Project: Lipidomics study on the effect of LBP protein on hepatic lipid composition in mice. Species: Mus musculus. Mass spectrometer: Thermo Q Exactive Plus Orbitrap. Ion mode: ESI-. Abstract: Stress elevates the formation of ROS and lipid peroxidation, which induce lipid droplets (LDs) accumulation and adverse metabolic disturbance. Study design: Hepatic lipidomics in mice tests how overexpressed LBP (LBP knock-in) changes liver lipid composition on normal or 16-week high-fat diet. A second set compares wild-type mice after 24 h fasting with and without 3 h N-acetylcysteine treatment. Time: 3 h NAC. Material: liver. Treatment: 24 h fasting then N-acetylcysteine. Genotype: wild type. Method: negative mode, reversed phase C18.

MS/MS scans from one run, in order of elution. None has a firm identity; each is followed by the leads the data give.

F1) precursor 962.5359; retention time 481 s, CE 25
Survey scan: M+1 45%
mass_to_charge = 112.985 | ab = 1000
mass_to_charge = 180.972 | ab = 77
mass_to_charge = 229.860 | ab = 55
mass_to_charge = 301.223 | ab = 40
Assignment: Ion formula probably C49H80F3NO12P-. Another ion of the same compound would help confirm this.
Annotated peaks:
m/z 180.972 CH4F2O6P-

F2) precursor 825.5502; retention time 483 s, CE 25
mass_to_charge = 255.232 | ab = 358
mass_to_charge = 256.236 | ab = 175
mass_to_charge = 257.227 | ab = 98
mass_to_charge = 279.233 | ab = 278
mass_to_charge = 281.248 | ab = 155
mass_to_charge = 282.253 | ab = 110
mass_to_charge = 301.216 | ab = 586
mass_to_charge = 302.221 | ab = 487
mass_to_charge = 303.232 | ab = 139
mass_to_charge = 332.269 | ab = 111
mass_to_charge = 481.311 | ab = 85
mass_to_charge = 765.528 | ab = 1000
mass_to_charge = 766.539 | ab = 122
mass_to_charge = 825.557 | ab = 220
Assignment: Ion formula C45H79NO10P-; adduct and structure open. What was isolated is the M+1 isotope of that ion.

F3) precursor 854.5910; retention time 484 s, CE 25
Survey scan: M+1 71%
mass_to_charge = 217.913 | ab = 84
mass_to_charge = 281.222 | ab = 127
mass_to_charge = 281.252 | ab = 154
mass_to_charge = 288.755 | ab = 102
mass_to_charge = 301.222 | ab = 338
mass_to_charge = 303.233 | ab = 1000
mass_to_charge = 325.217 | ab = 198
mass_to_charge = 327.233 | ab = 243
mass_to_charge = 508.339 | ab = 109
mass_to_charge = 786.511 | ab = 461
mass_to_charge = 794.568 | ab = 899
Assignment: A weak lead: PC 38:4, C46H84NO8P, [M+HCOO]-.
Annotated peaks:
m/z 794.568 C45H81NO8P- (C2H4O2 lost)
m/z 508.339 C25H51NO7P-
m/z 327.233 C22H31O2-
m/z 325.217 C22H29O2-
m/z 303.233 C20H31O2-

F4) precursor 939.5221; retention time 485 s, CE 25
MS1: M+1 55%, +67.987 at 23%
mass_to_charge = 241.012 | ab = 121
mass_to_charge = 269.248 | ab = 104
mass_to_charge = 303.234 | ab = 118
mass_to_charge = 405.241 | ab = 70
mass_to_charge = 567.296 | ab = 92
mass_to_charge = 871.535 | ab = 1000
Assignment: A weak lead: PI 37:4, C46H81O13P, [M-H+HCOONa]-. Another ion of the same compound would help confirm this.
Annotated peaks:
m/z 871.535 C46H80O13P- (CHNaO2 lost)
m/z 303.234 C20H31O2-
m/z 269.248 C17H33O2-

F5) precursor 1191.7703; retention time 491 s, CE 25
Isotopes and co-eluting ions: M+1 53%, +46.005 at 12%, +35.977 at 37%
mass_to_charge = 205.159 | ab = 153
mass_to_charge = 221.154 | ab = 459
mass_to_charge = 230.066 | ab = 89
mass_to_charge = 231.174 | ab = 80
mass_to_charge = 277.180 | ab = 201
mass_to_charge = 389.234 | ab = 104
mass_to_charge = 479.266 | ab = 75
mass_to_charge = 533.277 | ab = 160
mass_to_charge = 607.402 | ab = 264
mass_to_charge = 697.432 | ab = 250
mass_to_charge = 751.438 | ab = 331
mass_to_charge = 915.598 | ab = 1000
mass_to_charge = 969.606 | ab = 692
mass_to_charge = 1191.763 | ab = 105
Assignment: Ion formula probably C73H107O13-.
Annotated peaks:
m/z 1191.763 C73H107O13- precursor
m/z 969.606 C59H85O11-
m/z 915.598 C56H83O10-
m/z 697.432 C41H61O9-
m/z 389.234 C23H33O5-
m/z 277.180 C17H25O3-
m/z 221.154 C14H21O2-
m/z 205.159 C14H21O-

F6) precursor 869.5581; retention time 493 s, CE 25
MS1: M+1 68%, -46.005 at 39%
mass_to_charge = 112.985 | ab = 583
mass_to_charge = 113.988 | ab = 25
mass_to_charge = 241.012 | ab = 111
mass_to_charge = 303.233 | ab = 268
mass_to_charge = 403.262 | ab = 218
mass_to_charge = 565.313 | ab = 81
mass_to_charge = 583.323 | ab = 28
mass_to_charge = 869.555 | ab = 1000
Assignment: Ion formula C47H82O12P-; adduct and structure open.
Annotated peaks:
m/z 869.555 C47H82O12P- precursor
m/z 565.313 C27H50O10P-
m/z 403.262 C21H40O5P-
m/z 303.233 C20H31O2-
m/z 241.012 C6H10O8P-

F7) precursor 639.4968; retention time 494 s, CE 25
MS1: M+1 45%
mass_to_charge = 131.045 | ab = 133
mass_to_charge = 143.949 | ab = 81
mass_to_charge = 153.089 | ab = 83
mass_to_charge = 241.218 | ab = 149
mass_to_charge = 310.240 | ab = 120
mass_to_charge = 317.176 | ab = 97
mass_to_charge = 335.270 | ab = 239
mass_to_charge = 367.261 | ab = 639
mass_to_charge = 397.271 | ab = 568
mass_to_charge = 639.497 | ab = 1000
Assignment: Ion formula probably C36H67N2O7-.
Annotated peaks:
m/z 639.497 C36H67N2O7- precursor
m/z 397.271 C21H37N2O5-
m/z 367.261 C20H35N2O4-
m/z 335.270 C20H35N2O2-
m/z 317.176 C19H25O4-
m/z 131.045 C4H7N2O3-

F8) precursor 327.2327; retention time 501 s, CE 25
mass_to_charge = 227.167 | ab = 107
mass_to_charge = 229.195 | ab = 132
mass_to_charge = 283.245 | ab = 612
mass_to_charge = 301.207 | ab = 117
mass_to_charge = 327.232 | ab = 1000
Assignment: Ion formula probably C22H31O2-. Possibly formed in the source.

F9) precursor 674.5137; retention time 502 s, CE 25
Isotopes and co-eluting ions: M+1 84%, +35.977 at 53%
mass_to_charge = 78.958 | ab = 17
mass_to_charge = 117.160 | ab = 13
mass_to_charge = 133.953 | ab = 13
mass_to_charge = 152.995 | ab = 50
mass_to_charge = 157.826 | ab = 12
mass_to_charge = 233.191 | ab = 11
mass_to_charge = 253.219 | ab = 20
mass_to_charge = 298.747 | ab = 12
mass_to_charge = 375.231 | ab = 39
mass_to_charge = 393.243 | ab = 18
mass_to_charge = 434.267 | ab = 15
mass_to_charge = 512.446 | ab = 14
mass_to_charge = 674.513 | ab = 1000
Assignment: Ion formula probably C37H73NO7P-.
Annotated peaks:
m/z 674.513 C37H73NO7P- precursor
m/z 512.446 C34H58NO2- (C3H15O5P lost)
m/z 434.267 C21H41NO6P-
m/z 375.231 C19H36O5P-
m/z 233.191 C16H25O-
m/z 152.995 C3H6O5P-
Ranked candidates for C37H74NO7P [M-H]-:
CCCCCCCCCCCCCCC=COCC(O)COP(=O)(O)OCCNC(=O)CCCCCCCCCCCCCCC (0.13)
CCCCCCCCC=CCCCCCCCC(=O)NCCOP(=O)(O)OCC(O)COCCCCCCCCCCCCCC (0.05)
CCCCCCC=CCCCCCCCCCC(=O)NCCOP(=O)(O)OCC(O)COCCCCCCCCCCCCCC (0.04)
other (0.78)

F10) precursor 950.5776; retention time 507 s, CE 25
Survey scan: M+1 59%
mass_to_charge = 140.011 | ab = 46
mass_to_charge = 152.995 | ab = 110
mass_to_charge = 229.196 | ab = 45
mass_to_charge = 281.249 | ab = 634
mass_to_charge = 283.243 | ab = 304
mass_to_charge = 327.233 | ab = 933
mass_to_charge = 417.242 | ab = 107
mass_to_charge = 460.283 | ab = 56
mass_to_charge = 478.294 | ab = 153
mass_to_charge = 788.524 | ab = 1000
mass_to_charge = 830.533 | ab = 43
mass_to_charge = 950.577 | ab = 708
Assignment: [M-H]- of C51H86NO13P; a weak lead is CCC=CCC=CCC=CCC=CCC=CCC=CCCC(=O)OC(COC(=O)CCCCCCCC=CCCCCCCCC)COP(=O)(O)OCCNCC1(O)OCC(O)C(O)C1O or something close to it.
Annotated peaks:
m/z 950.577 C51H85NO13P- precursor
m/z 830.533 C47H77NO9P- (C4H8O4 lost)
m/z 788.524 C45H75NO8P- (C6H10O5 lost)
m/z 478.294 C23H45NO7P-
m/z 460.283 C23H43NO6P-
m/z 417.242 C21H38O6P-
m/z 327.233 C22H31O2-
m/z 283.243 C21H31-
m/z 281.249 C18H33O2-
m/z 229.196 C17H25-
m/z 152.995 C3H6O5P-
m/z 140.011 C2H7NO4P-
Ranked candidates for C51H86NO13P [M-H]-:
CCC=CCC=CCC=CCC=CCC=CCC=CCCC(=O)OC(COC(=O)CCCCCCCC=CCCCCCCCC)COP(=O)(O)OCCNCC1(O)OCC(O)C(O)C1O (0.24)
CCC=CCC=CCC=CCC=CCC=CCC=CCCC(=O)OCC(COP(=O)(O)OCCNCC1(O)OCC(O)C(O)C1O)OC(=O)CCCCCCCC=CCCCCCCCC (0.18)
other (0.58)

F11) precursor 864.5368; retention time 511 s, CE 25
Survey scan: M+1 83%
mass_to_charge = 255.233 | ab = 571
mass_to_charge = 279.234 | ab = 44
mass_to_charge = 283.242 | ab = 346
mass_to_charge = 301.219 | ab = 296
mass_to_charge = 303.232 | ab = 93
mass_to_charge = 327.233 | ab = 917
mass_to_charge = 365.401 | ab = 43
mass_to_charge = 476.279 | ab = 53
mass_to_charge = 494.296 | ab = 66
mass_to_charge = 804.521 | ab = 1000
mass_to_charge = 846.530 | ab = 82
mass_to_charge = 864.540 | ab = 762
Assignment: Ion formula probably C47H79NO11P-.
Annotated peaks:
m/z 864.540 C47H79NO11P- precursor
m/z 846.530 C47H77NO10P- (H2O lost)
m/z 327.233 C22H31O2-
m/z 303.232 C20H31O2-
m/z 283.242 C21H31-
m/z 279.234 C18H31O2-
m/z 255.233 C16H31O2-
Ranked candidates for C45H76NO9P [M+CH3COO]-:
CCC=CCC=CCC=CCC=CCC=CCC=CCCC(=O)OC(COC(=O)CCCCCCCCCCCCCCC)COP(=O)(O)OCC(N)C(C)=O (0.08)
other (0.92)

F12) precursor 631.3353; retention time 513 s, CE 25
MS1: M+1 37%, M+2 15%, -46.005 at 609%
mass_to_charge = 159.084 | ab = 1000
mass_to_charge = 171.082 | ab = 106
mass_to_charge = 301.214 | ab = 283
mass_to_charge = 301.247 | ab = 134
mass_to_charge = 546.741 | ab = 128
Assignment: Formula: undetermined. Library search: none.

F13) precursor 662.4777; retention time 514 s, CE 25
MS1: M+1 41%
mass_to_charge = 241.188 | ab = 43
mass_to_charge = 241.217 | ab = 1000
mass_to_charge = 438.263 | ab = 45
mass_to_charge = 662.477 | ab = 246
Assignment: [M-H]- of PE 30:0, C35H70NO8P. A better scan would help confirm this.
Annotated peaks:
m/z 662.477 C35H69NO8P- precursor
m/z 438.263 C20H41NO7P-
m/z 241.217 C15H29O2-

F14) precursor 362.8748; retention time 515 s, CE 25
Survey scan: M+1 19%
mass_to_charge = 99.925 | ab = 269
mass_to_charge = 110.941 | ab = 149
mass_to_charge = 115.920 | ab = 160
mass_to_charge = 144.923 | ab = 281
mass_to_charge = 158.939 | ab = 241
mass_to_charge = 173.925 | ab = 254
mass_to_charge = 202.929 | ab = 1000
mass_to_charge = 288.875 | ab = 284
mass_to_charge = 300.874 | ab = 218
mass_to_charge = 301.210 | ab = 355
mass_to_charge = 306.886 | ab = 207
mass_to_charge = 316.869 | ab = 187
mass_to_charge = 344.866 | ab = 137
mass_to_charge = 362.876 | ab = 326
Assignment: Likely inorganic or metal-containing ion.

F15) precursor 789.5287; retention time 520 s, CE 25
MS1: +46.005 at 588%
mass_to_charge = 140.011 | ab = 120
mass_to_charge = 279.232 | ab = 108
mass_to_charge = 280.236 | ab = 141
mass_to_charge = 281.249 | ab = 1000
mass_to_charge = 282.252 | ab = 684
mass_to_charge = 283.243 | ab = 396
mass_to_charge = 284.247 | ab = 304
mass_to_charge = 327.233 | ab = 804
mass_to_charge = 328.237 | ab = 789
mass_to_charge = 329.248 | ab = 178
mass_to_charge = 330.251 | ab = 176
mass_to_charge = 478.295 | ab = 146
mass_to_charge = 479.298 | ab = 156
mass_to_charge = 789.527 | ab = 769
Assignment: [M-H]- of PE 40:7, C45H76NO8P. What was isolated is the M+1 isotope of that ion.

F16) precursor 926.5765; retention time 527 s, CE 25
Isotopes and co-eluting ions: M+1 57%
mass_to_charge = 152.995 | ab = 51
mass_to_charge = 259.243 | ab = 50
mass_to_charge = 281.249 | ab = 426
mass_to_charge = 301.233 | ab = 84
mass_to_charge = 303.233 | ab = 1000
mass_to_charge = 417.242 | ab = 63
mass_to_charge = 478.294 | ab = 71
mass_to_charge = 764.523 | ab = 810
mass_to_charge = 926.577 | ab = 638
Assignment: Likely formula C49H86NO13P ([M-H]-, ion C49H85NO13P-).
Annotated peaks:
m/z 926.577 C49H85NO13P- precursor
m/z 764.523 C43H75NO8P- (C6H10O5 lost)
m/z 478.294 C23H45NO7P-
m/z 417.242 C21H38O6P-
m/z 303.233 C20H31O2-
m/z 281.249 C18H33O2-
m/z 259.243 C19H31-
m/z 152.995 C3H6O5P-
Ranked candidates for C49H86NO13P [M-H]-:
CCCCCC=CCC=CCC=CCC=CCCCC(=O)OC(COC(=O)CCCCCCCC=CCCCCCCCC)COP(=O)(O)OCCNCC1(O)OCC(O)C(O)C1O (in silico) (0.17)
other (0.83)

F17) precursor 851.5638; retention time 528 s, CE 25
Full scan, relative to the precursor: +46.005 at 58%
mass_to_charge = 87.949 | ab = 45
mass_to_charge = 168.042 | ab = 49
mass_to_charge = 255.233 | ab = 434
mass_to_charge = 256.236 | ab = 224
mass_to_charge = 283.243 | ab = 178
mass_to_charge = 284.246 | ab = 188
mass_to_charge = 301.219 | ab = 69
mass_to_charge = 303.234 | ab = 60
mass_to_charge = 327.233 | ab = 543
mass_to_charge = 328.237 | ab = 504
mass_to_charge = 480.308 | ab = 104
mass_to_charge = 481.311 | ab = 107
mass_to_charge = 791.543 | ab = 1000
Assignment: Ion formula C47H81NO10P-; adduct and structure open. What was isolated is the M+1 isotope of that ion.

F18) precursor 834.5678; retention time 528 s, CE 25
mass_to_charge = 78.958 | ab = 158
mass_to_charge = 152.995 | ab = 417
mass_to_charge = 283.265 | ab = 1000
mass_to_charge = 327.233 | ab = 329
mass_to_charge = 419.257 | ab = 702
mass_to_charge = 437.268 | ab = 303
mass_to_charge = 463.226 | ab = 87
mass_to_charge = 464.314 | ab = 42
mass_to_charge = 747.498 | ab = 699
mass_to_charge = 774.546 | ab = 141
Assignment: Ion formula C47H81NO9P-; adduct and structure open. Class: Glycerophospholipids. The spectrum may be mixed.
Annotated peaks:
m/z 747.498 C43H72O8P- (C4H9NO lost)
m/z 464.314 C23H47NO6P-
m/z 463.226 C25H36O6P-
m/z 437.268 C21H42O7P-
m/z 419.257 C21H40O6P-
m/z 327.233 C22H31O2-
m/z 152.995 C3H6O5P-

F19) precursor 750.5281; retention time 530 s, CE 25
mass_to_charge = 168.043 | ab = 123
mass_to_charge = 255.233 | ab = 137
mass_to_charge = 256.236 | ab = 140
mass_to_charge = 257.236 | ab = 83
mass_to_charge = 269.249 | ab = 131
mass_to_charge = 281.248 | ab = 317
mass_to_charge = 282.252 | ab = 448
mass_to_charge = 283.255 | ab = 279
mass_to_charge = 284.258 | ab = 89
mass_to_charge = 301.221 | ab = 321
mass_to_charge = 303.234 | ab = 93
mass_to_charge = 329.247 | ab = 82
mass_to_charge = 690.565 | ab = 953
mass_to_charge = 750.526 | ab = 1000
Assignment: Ion formula C39H77NO10P-; adduct and structure open. A better scan would help confirm this.

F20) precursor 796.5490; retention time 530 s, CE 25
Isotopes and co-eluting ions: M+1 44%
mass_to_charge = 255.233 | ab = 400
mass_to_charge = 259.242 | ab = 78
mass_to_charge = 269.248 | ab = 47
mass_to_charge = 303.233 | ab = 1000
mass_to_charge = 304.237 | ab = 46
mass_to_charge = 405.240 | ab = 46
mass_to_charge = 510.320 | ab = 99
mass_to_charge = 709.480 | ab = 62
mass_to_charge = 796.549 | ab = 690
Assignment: Formula: undetermined. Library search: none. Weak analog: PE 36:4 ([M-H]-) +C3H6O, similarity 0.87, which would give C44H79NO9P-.

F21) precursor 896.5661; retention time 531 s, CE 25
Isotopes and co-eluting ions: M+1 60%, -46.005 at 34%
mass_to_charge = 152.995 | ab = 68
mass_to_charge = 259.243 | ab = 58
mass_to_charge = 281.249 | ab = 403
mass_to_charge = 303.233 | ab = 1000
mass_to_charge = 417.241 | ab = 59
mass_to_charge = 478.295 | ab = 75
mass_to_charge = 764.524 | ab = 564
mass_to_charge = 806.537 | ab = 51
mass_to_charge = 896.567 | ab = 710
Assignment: Ion formula probably C48H83NO12P-.
Annotated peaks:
m/z 896.567 C48H83NO12P- precursor
m/z 764.524 C43H75NO8P- (C5H8O4 lost)
m/z 417.241 C21H38O6P-
m/z 303.233 C20H31O2-
m/z 281.249 C18H33O2-
m/z 259.243 C19H31-
m/z 152.995 C3H6O5P-

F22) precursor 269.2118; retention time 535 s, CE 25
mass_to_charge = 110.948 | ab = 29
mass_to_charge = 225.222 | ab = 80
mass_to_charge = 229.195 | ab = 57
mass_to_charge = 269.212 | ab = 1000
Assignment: Ion formula probably C16H29O3-. A better scan would help confirm this.

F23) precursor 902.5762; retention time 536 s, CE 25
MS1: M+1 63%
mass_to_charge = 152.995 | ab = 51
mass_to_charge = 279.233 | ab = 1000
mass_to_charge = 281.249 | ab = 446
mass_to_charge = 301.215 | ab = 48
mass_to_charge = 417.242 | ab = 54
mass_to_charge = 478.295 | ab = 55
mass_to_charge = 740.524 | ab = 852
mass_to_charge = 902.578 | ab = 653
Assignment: Likely formula C47H86NO13P ([M-H]-, ion C47H85NO13P-).
Annotated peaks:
m/z 902.578 C47H85NO13P- precursor
m/z 740.524 C41H75NO8P- (C6H10O5 lost)
m/z 478.295 C30H40NO4-
m/z 417.242 C28H33O3-
m/z 281.249 C18H33O2-
m/z 279.233 C18H31O2-
m/z 152.995 C3H6O5P-
Ranked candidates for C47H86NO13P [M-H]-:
CCCCCC=CCC=CCCCCCCCC(=O)OC(COC(=O)CCCCCCCC=CCCCCCCCC)COP(=O)(O)OCCNCC1(O)OCC(O)C(O)C1O (in silico) (0.19)
other (0.81)

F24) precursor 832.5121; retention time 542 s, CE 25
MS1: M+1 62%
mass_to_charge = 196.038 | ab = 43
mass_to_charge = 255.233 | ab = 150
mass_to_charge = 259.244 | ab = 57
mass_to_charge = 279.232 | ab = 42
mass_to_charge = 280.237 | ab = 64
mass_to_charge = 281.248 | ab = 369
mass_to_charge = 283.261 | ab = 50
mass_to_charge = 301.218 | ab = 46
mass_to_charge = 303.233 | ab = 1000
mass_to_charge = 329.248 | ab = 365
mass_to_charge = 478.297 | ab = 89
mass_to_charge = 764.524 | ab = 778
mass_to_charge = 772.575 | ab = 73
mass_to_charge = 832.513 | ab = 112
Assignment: Likely the lipid PE 38:5 (C43H76NO8P, [M-H+HCOONa]-). Another ion of the same compound would help confirm this.
Annotated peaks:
m/z 832.513 C44H76NNaO10P- precursor
m/z 764.524 C43H75NO8P- (CHNaO2 lost)
m/z 329.248 C22H33O2-
m/z 303.233 C20H31O2-
m/z 281.248 C18H33O2-
m/z 279.232 C18H31O2-
m/z 259.244 C19H31-
m/z 255.233 C16H31O2-

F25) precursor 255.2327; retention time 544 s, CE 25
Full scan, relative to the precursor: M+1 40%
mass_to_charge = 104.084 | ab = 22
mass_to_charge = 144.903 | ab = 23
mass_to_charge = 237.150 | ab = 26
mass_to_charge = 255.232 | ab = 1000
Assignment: Ion formula probably C16H31O2-. A better scan would help confirm this.

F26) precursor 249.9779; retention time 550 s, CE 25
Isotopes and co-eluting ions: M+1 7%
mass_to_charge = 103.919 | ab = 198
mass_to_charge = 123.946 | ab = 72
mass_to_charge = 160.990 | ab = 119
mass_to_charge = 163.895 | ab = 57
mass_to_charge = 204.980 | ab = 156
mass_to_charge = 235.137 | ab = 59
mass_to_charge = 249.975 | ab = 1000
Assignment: Likely inorganic or metal-containing ion.

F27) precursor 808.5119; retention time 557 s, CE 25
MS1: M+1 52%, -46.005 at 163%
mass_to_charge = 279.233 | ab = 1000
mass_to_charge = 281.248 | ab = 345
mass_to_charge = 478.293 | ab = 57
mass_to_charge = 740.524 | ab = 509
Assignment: Ion formula probably C42H76NNaO10P-. Class: Glycerophospholipids. Another ion of the same compound would help confirm this.
Annotated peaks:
m/z 740.524 C41H75NO8P- (CHNaO2 lost)
m/z 478.293 C23H45NO7P-
m/z 281.248 C18H33O2-
m/z 279.233 C18H31O2-

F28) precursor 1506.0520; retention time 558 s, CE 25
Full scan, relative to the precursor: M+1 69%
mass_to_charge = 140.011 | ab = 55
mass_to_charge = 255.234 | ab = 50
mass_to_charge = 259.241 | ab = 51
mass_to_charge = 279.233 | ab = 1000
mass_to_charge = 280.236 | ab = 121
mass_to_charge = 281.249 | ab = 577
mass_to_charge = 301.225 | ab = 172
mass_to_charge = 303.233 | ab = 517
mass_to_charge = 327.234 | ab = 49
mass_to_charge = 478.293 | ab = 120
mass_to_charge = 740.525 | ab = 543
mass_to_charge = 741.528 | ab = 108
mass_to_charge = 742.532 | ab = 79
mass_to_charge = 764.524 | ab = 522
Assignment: Ion formula probably C84H151N2O16P2-.
Annotated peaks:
m/z 478.293 C23H45NO7P-
m/z 303.233 C20H31O2-
m/z 281.249 C18H33O2-
m/z 279.233 C18H31O2-
m/z 255.234 C16H31O2-
m/z 140.011 C2H7NO4P-

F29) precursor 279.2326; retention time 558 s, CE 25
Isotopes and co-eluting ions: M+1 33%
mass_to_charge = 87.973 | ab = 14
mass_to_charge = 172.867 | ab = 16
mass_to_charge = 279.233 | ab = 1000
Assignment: Ion formula probably C18H31O2-. A better scan would help confirm this.
